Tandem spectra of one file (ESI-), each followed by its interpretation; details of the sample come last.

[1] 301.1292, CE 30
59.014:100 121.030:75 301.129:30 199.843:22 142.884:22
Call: Tentative composition C14H21O7-. Estimated probability 0.64. The spectrum may be mixed. RT = 19.1 min.
Peak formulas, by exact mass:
59.014: C2H3O2-
121.030: C7H5O2-
301.129: C14H21O7- precursor

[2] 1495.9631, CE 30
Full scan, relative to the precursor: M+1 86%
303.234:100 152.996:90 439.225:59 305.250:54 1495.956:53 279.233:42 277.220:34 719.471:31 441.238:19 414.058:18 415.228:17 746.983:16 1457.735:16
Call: Tentative composition C85H141O17P2-. RT = 19.1 min

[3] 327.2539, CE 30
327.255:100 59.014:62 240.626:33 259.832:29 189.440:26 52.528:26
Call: Ion formula C19H35O4-; adduct and structure open. A better scan would help confirm this. The spectrum may be mixed. RT = 19.1 min

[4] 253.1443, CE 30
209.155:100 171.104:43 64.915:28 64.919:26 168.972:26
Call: C14H21O4-; most likely C14H22O4 as [M-H]-. No structure assigned. The spectrum may be mixed. RT = 19.2 min

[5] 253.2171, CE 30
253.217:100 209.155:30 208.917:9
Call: Ion formula C16H29O2-; adduct and structure open. A better scan would help confirm this. Estimated probability 0.95. The spectrum may be mixed. RT = 19.1 min.
Peak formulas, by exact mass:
209.155: C13H21O2- (loss of C3H8)
253.217: C16H29O2- precursor

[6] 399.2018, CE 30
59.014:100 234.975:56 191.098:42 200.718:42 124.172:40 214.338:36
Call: Tentative composition C20H31O8-. Much of the strong signal is not assigned to this ion. The spectrum may be mixed. RT = 19.1 min

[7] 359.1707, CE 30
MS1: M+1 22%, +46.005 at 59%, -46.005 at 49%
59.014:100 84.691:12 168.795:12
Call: Ion formula C17H27O8-; adduct and structure open. A better scan would help confirm this. Estimated probability 0.92. RT = 19.2 min.
Peak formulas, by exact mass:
59.014: C2H3O2-

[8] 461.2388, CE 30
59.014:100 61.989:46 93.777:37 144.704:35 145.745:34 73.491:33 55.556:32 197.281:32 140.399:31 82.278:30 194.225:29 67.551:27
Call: Ion formula C22H37O10-; adduct and structure open. A better scan would help confirm this. Much of the strong signal is not assigned to this ion. The spectrum may be mixed. RT = 19.1 min

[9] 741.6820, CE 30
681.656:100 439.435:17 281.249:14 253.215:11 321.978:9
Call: Tentative composition C45H90NO6-. The selected precursor is its M+1 isotope peak. The spectrum may be mixed. RT = 19.2 min

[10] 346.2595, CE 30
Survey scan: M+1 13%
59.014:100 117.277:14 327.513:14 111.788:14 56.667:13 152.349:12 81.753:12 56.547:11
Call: Ion formula C18H36NO5-; adduct and structure open. A better scan would help confirm this. Estimated probability 0.95. RT = 19.1 min.
Peak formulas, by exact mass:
59.014: C2H3O2-

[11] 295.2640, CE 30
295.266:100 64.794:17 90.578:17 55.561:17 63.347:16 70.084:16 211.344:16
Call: Ion formula C19H35O2-; adduct and structure open. May be an in-source fragment. The spectrum may be mixed. RT = 19.2 min

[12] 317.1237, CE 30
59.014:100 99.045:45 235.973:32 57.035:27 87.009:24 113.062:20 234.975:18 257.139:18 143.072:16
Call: Ion formula C14H21O8-; adduct and structure open. A better scan would help confirm this. Estimated probability 0.97. The spectrum may be mixed. RT = 19.2 min.
Peak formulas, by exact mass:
57.035: C3H5O-
59.014: C2H3O2-
87.009: C3H3O3-
99.045: C5H7O2-
113.062: C6H9O2-
143.072: C7H11O3-

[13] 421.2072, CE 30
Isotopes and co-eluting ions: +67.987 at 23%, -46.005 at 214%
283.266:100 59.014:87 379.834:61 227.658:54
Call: Tentative composition C19H33O10-. A better scan would help confirm this. Much of the strong signal is not assigned to this ion. RT = 19.2 min

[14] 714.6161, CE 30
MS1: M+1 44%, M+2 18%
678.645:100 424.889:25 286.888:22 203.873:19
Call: Ion formula C43H85ClNO4-; adduct and structure open. Another ion of the same compound would help confirm this. RT = 19.1 min

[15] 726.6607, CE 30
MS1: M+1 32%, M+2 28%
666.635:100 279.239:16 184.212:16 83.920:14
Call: Tentative composition C44H88NO6-. RT = 19.1 min

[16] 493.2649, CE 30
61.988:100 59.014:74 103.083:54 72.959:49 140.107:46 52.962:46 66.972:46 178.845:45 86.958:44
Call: Tentative composition C23H41O11-. Another ion of the same compound would help confirm this. Much of the strong signal is not assigned to this ion. The spectrum may be mixed. RT = 19.2 min

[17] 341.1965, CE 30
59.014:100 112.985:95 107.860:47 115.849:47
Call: Tentative composition C18H29O6-. The spectrum may be mixed. RT = 19.1 min

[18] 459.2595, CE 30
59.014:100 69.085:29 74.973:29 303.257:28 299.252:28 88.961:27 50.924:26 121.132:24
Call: Tentative composition C23H39O9-. A better scan would help confirm this. Much of the strong signal is not assigned to this ion. The spectrum may be mixed. RT = 19.2 min

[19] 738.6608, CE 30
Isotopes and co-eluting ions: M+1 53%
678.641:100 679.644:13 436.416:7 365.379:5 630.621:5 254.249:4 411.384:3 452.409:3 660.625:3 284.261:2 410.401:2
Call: C45H88NO6-; most likely C43H85NO4 as [M+CH3COO]-. No structure assigned. Class: Sphingolipids. Estimated probability 0.99. RT = 19.2 min.
Peak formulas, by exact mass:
254.249: C16H32NO-
365.379: C25H49O-
436.416: C28H54NO2-
630.621: C42H80NO2-
678.641: C43H84NO4- (loss of C2H4O2)

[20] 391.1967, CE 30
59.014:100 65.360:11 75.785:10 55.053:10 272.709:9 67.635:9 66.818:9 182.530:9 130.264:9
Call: Ion formula C18H31O9-; adduct and structure open. Estimated probability 0.94. The spectrum may be mixed. RT = 19.1 min.
Peak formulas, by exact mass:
59.014: C2H3O2-

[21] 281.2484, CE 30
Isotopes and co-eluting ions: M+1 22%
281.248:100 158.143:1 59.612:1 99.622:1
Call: Tentative composition C18H33O2-. A better scan would help confirm this. RT = 19.2 min

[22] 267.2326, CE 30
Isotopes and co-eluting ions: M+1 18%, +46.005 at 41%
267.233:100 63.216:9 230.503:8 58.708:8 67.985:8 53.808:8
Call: Tentative composition C17H31O2-. May be an in-source fragment. RT = 19.1 min

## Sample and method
Organism: Caenorhabditis elegans
Acquired on: Thermo Orbitrap ID-X Tribrid
Material: whole worms (day 1 adults)
Genotype: osm-8(dr170) mutant
Medium: NGM plates with OP50, 51 mM NaCl
Time: day 1 adult
Method: negative mode lipidomics, C18
Sample: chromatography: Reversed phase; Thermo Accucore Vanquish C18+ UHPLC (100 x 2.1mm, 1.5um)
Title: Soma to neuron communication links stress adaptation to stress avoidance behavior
